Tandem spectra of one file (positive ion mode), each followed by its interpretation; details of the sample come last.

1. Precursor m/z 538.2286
85.029  72 C4H5O2+
131.049  52 C9H7O+
137.060  854 C8H9O2+
161.060  131 C10H9O2+
163.075  332 C10H11O2+
175.076  1000 C11H11O2+
187.076  58 C12H11O2+
193.087  77 C11H13O3+
199.076  71 C13H11O2+
251.107  39
279.102  127 C18H15O3+
291.102  78 C19H15O3+
309.113  36
311.128  389 C19H19O4+
323.128  285
325.144  72 C20H21O4+
341.139  50 C20H21O5+
449.155  67
Identity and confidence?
Tentatively COc1cc(C2Oc3c(OC)cc(C=CCO)cc3C2COC2OC(CO)C(O)C(O)C2O)ccc1O or a related isomer (C26H32O11, [M+NH4]+). Class: 2-arylbenzofuran flavonoids. RT = 4.7 min.
Chance of each structure for C26H32O11 [M+NH4]+: 0.30 Dehydrodiconiferyl alcohol 4-O-beta-D-glucopyranoside, COc1cc(C2Oc3c(OC)cc(C=CCO)cc3C2CO)ccc1OC1OC(CO)C(O)C(O)C1O | 0.05 COc1cc(C2Oc3c(OC)cc(C=CCO)cc3C2COC2OC(CO)C(O)C(O)C2O)ccc1O | 0.05 COc1cc(C2Oc3c(OC)cc(C=CCOC4OC(CO)C(O)C(O)C4O)cc3C2CO)ccc1O | 0.60 other

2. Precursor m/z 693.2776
166.087  24
204.066  152 C11H10NO3+
259.109  43 C14H15N2O3+
301.119  447 C16H17N2O4+
301.154  21
319.129  1000 C16H19N2O5+
325.119  54 C18H17N2O4+
337.140  176 C16H21N2O6+
675.266  41 C35H39N4O10+
What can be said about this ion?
Likely formula C35H40N4O11 ([M+H]+, ion C35H41N4O11+). Class: Tetrapyrroles and derivatives. RT = 4.7 min.
Chance of each structure for C35H40N4O11 [M+H]+: 0.11 COC(=O)C1C(=O)c2c([nH]c(Cc3[nH]c(C=O)c(C)c3CCO)c2C)C1c1[nH]c(C=C2NC(=O)C(C(O)CO)=C2CO)c(C)c1CCC(=O)O (in silico) | 0.89 other

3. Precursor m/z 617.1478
85.029  30
301.090  53 C11H18NaO8+
315.105  1000 C12H20NaO8+
325.032  208 C15H10NaO7+
617.146  253 precursor
What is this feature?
[M+Na]+ of C27H30O15; probably quercetin-O-deoxyhexosyl-deoxyhexoside, CC1OC(OC2C(Oc3c(-c4ccc(O)c(O)c4)oc4cc(O)cc(O)c4c3=O)OC(C)C(O)C2O)C(O)C(O)C1O or a near isomer. Class: Flavonoids. RT = 4.8 min

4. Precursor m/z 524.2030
110.097  72 C7H12N+
138.091  208 C8H12NO+
166.086  1000 C9H12NO2+
283.108  63 C16H15N2O3+
295.108  55 C17H15N2O3+
299.103  51 C16H15N2O4+
321.086  59
327.097  204 C17H15N2O5+
339.098  350 C18H15N2O5+
353.114  60 C19H17N2O5+
359.124  273 C18H19N2O6+
371.124  268 C19H19N2O6+
418.174  81
446.172  211 C25H24N3O5+
464.182  358 C25H26N3O6+
474.168  51 C26H24N3O6+
492.178  298 C26H26N3O7+
506.193  57 C27H28N3O7+
Which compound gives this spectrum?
Likely formula C27H29N3O8 ([M+H]+, ion C27H30N3O8+). RT = 4.8 min

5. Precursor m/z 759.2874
111.044  49 C6H7O2+
153.055  697 C8H9O3+
167.071  172 C9H11O3+
175.075  57 C11H11O2+
177.055  67 C10H9O3+
181.086  52 C10H13O3+
209.081  85 C11H13O4+
216.078  67
229.086  108 C14H13O3+
251.107  75 C17H15O2+
279.101  78 C18H15O3+
307.097  494 C19H15O4+
309.113  69 C19H17O4+
319.096  97
323.128  77 C20H19O4+
339.123  1000 C20H19O5+
341.138  62 C20H21O5+
351.123  293 C21H19O5+
What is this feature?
Ion formula probably C38H47O16+. RT = 4.9 min

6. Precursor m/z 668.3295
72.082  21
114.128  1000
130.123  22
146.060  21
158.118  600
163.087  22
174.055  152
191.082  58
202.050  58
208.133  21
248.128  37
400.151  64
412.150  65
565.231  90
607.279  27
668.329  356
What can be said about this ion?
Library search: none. No formula scored well. Low-mass fragments fit 158.118 C8H16NO2+, 114.128 C7H16N+. RT = 4.9 min

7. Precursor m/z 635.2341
69.034  129 C4H5O+
85.029  408 C4H5O2+
97.029  266 C5H5O2+
115.039  81 C5H7O3+
127.039  164 C6H7O3+
137.060  1000 C8H9O2+
145.050  172 C6H9O4+
161.060  187 C10H9O2+
163.075  247 C10H11O2+
175.075  777 C11H11O2+
187.076  103 C12H11O2+
199.075  207 C13H11O2+
251.107  82 C17H15O2+
279.102  156 C18H15O3+
291.102  223 C19H15O3+
311.128  508 C19H19O4+
323.128  467 C20H19O4+
325.144  84 C20H21O4+
What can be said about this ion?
Tentatively COc1cc(C2Oc3c(OC)cc(C=CCO)cc3C2CO)ccc1OC1OC(CO)C(O)C(O)C1OC1OCC(O)(CO)C1O or a related isomer (C31H40O15, [M+H-H2O]+). RT = 4.9 min.
Chance of each structure for C31H40O15 [M+H-H2O]+: 0.49 COc1cc(C2Oc3c(OC)cc(C=CCO)cc3C2CO)ccc1OC1OC(CO)C(O)C(O)C1OC1OCC(O)(CO)C1O | 0.17 COc1cc(C2Oc3c(OC)cc(C=CCOC4OC(CO)C(O)C(O)C4OC4OCC(O)(CO)C4O)cc3C2CO)ccc1O | 0.04 COc1cc(C2Oc3c(OC)cc(C=CCOC4OC(COC5OCC(O)(CO)C5O)C(O)C(O)C4O)cc3C2CO)ccc1O | 0.30 other

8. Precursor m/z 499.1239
163.039  1000 C9H7O3+
319.082  207 C16H15O7+
499.125  36 precursor
Which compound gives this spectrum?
Ion formula probably C25H23O11+. RT = 4.9 min.
Chance of each structure: 0.12 Cynarin, O=C(C=Cc1ccc(O)c(O)c1)OC1CC(OC(=O)C=Cc2ccc(O)c(O)c2)(C(=O)O)CC(O)C1O as [M+H-H2O]+ | 0.08 Isochlorogenic acid A, O=C(C=Cc1ccc(O)c(O)c1)OC1CC(O)(C(=O)O)CC(OC(=O)C=Cc2ccc(O)c(O)c2)C1O as [M+H-H2O]+ | 0.07 3,4-Dicaffeoyl-1,5-quinolactone, O=C(C=Cc1ccc(O)c(O)c1)OC1CC2(O)CC(OC2=O)C1OC(=O)C=Cc1ccc(O)c(O)c1 as [M+H]+ | 0.06 O=C(C=Cc1ccc(O)c(O)c1)OC1CC2(O)CC(OC(=O)C=Cc3ccc(O)c(O)c3)C1OC2=O as [M+H]+ | 0.05 3,4-di-O-caffeoylquinic acid, O=C(C=Cc1ccc(O)c(O)c1)OC1CC(O)(C(=O)O)CC(O)C1OC(=O)C=Cc1ccc(O)c(O)c1 as [M+H-H2O]+ | 0.62 other

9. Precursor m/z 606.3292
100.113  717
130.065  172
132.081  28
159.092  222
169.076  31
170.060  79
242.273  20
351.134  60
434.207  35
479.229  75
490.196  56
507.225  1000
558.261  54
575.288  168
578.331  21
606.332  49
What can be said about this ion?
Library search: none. Formula candidates: C33H44N5O6+ (83% of fragment height). Losses from the precursor: CH5N to 575.288. Low-mass fragments fit 159.092 C10H11N2+, 130.065 C9H8N+, 100.113 C6H14N+. RT = 4.9 min

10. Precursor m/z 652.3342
64.883  52
82.948  52
87.991  46
114.128  1000 C7H16N+
133.876  46
157.076  70 C10H9N2+
158.118  256 C8H16NO2+
178.914  51
185.071  279 C11H9N2O+
231.815  67
300.092  59
350.151  112 C20H20N3O3+
365.136  249 C17H21N2O7+
366.145  89 C20H20N3O4+
453.252  101
628.243  62
634.323  137 C34H44N5O7+
Best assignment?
Ion formula probably C34H46N5O8+. Another ion of the same compound would help confirm this. RT = 5.0 min

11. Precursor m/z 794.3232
137.060  176 C8H9O2+
151.039  229 C8H7O3+
163.075  151 C10H11O2+
167.070  217 C9H11O3+
177.055  125 C10H9O3+
181.050  289 C9H9O4+
181.086  145 C10H13O3+
191.070  1000 C11H11O3+
205.086  139 C12H13O3+
209.081  706 C11H13O4+
235.097  77 C13H15O4+
263.092  248 C14H15O5+
357.133  93 C20H21O6+
385.130  77 C21H21O7+
387.143  170
417.154  148 C22H25O8+
578.443  115
596.452  95
Identity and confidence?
Tentatively COc1cc(C(O)C(CO)Oc2c(OC)cc(C3OC(c4cc(OC)c(O)c(OC)c4)C4COCC34)cc2OC)ccc1OC1OC(CO)C(O)C(O)C1O or a related isomer (C38H48O17, [M+NH4]+). Class: Lignan glycosides. RT = 5.0 min

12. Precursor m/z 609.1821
71.050  286 C4H7O+
83.050  96 C5H7O+
85.029  310 C4H5O2+
106.930  33
111.045  137 C6H7O2+
113.060  39
118.004  37
129.055  203 C6H9O3+
138.915  34
153.054  53 C8H9O3+
196.011  33
239.092  90 C12H15O5+
240.904  32
295.221  33
317.066  1000 C16H13O7+
354.733  41
490.918  35
548.579  32
Which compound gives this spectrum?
Tentatively Calendoflaside, COc1cc(-c2oc3cc(O)cc(O)c3c(=O)c2OC2OC(C)C(O)C(O)C2OC2OC(C)C(O)C(O)C2O)ccc1O or a related isomer (C28H32O15, [M+H]+). Class: Flavonoids. RT = 5.0 min

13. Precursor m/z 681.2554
73.029  172 C3H5O2+
119.050  138 C8H7O+
137.060  215 C8H9O2+
151.076  131 C9H11O2+
153.055  145 C8H9O3+
167.070  282 C9H11O3+
175.076  250 C11H11O2+
187.076  175 C12H11O2+
307.096  347 C19H15O4+
311.128  311 C19H19O4+
319.096  595
320.104  151 C20H16O4+•
321.113  170 C20H17O4+
339.123  1000 C20H19O5+
340.131  795 C20H20O5+•
341.139  121 C20H21O5+
351.123  731 C21H19O5+
352.131  673 C21H20O5+•
Best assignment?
Ion formula probably C36H41O13+. This scan alone may not settle the call. RT = 5.0 min

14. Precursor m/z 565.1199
85.029  83 C4H5O2+
105.018  30
109.029  63 C6H5O2+
127.039  112 C6H7O3+
137.060  21
145.050  23
153.055  57 C8H9O3+
159.029  48 C6H7O5+
167.070  48 C9H11O3+
191.071  27
307.097  27
317.066  1000 C16H13O7+
319.098  23
337.107  114 C20H17O5+
339.122  82 C20H19O5+
369.133  45 C21H21O6+
403.173  46
447.932  26
Which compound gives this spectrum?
[M+H]+ of C25H24O15; probably Isorhamnetin 3-(6''-malonylglucoside), COc1cc(-c2oc3cc(O)cc(O)c3c(=O)c2OC2OC(COC(=O)CC(=O)O)C(O)C(O)C2O)ccc1O or a near isomer. Class: Flavonoids. RT = 5.1 min.
Chance of each structure for C25H24O15 [M+H]+: 0.46 Isorhamnetin 3-(6''-malonylglucoside), COc1cc(-c2oc3cc(O)cc(O)c3c(=O)c2OC2OC(COC(=O)CC(=O)O)C(O)C(O)C2O)ccc1O | 0.54 other

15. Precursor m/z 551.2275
81.034  82 C5H5O+
113.060  188 C6H9O2+
131.049  259 C9H7O+
137.060  1000 C8H9O2+
149.060  40
151.039  151 C8H7O3+
151.075  182 C9H11O2+
163.075  788 C10H11O2+
167.070  86 C9H11O3+
175.075  44 C11H11O2+
181.086  46 C10H13O3+
191.070  202 C11H11O3+
205.086  105 C12H13O3+
235.097  33
265.107  83 C14H17O5+
303.050  67 C15H11O7+
329.139  33
519.196  86
Best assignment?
Ion formula probably C31H35O9+. RT = 5.1 min

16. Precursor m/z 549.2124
131.049  26
137.060  103 C8H9O2+
151.039  98 C8H7O3+
161.060  31
163.075  27
167.071  38
175.075  23
181.050  31
189.092  24
191.070  164 C11H11O3+
327.123  21
355.118  36
385.164  24
387.141  25
478.162  47
517.186  1000 C30H29O8+
549.213  163 precursor
Identity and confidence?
Ion formula probably C31H33O9+. This scan alone may not settle the call. RT = 5.1 min

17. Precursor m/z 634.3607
60.082  100 C3H10N+
114.128  59 C7H16N+
130.065  85 C9H8N+
159.092  120 C10H11N2+
170.060  28 C11H8NO+
173.108  16
173.165  125 C9H21N2O+
199.087  26 C12H11N2O+
208.133  17
312.171  16
351.134  50 C20H19N2O4+
405.180  20
519.299  16
547.294  24
558.259  58
575.287  297 C32H39N4O6+
606.365  538 C34H48N5O5+
634.360  1000 precursor
Best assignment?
Ion formula probably C35H48N5O6+. Class: Carboxylic acids and derivatives. RT = 5.1 min

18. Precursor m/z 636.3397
114.128  1000 C7H16N+
130.065  58 C9H8N+
158.118  324 C8H16NO2+
159.092  71 C10H11N2+
185.071  23
186.079  50
350.126  53 C18H16N5O3+
351.134  59 C20H19N2O4+
363.134  40 C21H19N2O4+
368.161  48 C20H22N3O4+
380.161  80 C21H22N3O4+
533.240  109 C29H33N4O6+
575.287  92 C32H39N4O6+
636.339  136 precursor
Identity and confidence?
Ion formula probably C34H46N5O7+. RT = 5.1 min

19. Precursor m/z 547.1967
145.064  69 C10H9O+
153.055  140 C8H9O3+
161.060  81 C10H9O2+
167.071  94 C9H11O3+
177.055  203 C10H9O3+
205.050  113 C11H9O4+
295.096  77 C18H15O4+
323.092  524 C19H15O5+
334.120  56
337.107  81 C20H17O5+
339.121  51
352.131  66
355.118  1000 C20H19O6+
367.117  177
383.149  194 C22H23O6+
511.176  83 C31H27O7+
515.170  184 C30H27O8+
547.197  110 precursor
What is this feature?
Ion formula probably C31H31O9+. RT = 5.1 min

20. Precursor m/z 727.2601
131.049  220 C9H7O+
137.060  186 C8H9O2+
153.055  126 C8H9O3+
163.076  1000 C10H11O2+
167.071  168 C9H11O3+
203.070  122 C12H11O3+
215.071  124 C13H11O3+
307.098  30
309.115  38
310.119  37
311.129  27
323.091  120 C19H15O5+
337.108  195 C20H17O5+
351.124  38
355.118  209 C20H19O6+
367.117  164 C21H19O6+
369.134  193 C21H21O6+
387.140  29
Identity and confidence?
Ion formula C37H43O15+; adduct and structure open. This scan alone may not settle the call. RT = 5.1 min

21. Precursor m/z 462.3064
71.050  98 C4H7O+
81.071  49 C6H9+
95.086  64 C7H11+
109.101  55 C8H13+
121.101  51 C9H13+
125.096  168 C8H13O+
127.112  52 C8H15O+
133.101  309 C10H13+
143.107  426 C8H15O2+
145.101  58 C11H13+
147.117  72 C11H15+
149.133  211 C11H17+
159.117  62 C12H15+
167.143  1000 C11H19O+
169.122  48 C10H17O2+
201.164  152 C15H21+
219.174  823 C15H23O+
237.185  176 C15H25O2+
Which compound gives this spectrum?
Likely formula C23H40O8 ([M+NH4]+, ion C23H44NO8+). RT = 5.1 min

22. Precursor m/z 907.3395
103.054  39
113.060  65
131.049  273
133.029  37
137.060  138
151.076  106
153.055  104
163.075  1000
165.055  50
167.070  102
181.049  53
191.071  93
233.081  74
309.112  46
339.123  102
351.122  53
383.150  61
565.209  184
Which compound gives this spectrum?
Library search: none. No formula scored well. Low-mass fragments fit 153.055 C8H9O3+, 113.060 C6H9O2+. RT = 5.2 min

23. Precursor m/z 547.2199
85.029  132 C4H5O2+
161.060  121 C10H9O2+
166.063  73
175.076  554 C11H11O2+
181.086  1000 C10H13O3+
187.076  300 C12H11O2+
199.075  124
201.091  68 C13H13O2+
205.086  171 C12H13O3+
207.102  260 C12H15O3+
323.128  61 C20H19O4+
324.135  89
335.128  148 C21H19O4+
336.136  224 C21H20O4+•
340.131  190 C20H20O5+•
355.117  67 C20H19O6+
355.155  317 C21H23O5+
367.154  435 C22H23O5+
Annotation?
Tentatively Woorenoside I, COc1cc(C2Oc3c(OC)cc(C=CCOC4OC(CO)C(O)C(O)C4O)cc3C2CO)cc(OC)c1OC or a related isomer (C28H36O12, [M+H-H2O]+). RT = 5.2 min

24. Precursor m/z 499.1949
70.083  35
163.039  349 C9H7O3+
196.222  42
223.133  52 C13H19O3+
237.074  190 C10H14NaO5+
289.216  53 C19H29O2+
301.217  97 C20H29O2+
319.081  72 C16H15O7+
319.227  81
337.237  134
499.194  1000 precursor
Identity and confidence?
Likely formula C25H32O9 ([M+Na]+, ion C25H32NaO9+). Class: Prenol lipids. This scan alone may not settle the call. RT = 5.2 min

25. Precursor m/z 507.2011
137.060  981 C8H9O2+
149.060  240 C9H9O2+
151.075  1000 C9H11O2+
175.076  197 C11H11O2+
199.075  539 C13H11O2+
259.097  160 C15H15O4+
285.113  141 C17H17O4+
291.102  214 C19H15O3+
321.112  323 C20H17O4+
323.128  656 C20H19O4+
335.128  570 C21H19O4+
347.127  176 C22H19O4+
351.123  178 C21H19O5+
365.137  113
418.141  355 C25H22O6+•
459.181  424 C28H27O6+
471.182  154 C29H27O6+
489.191  354 C29H29O7+
What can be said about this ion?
Likely formula C29H30O8 ([M+H]+, ion C29H31O8+). RT = 5.2 min

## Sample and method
Organism or sample type: Liatris spicata
Acquired on: Orbitrap Fusion
Study design: Survey of n-butanol extracts of many plant species and tissues (leaf, stem, flower) collected from a botanical garden, analysed by LC-MS/MS for plant peptides and metabolites. Each species and tissue is mostly a single extract, so the design does not support matched comparisons.
Material: stem
Setting: botanical garden, adult live plants
Data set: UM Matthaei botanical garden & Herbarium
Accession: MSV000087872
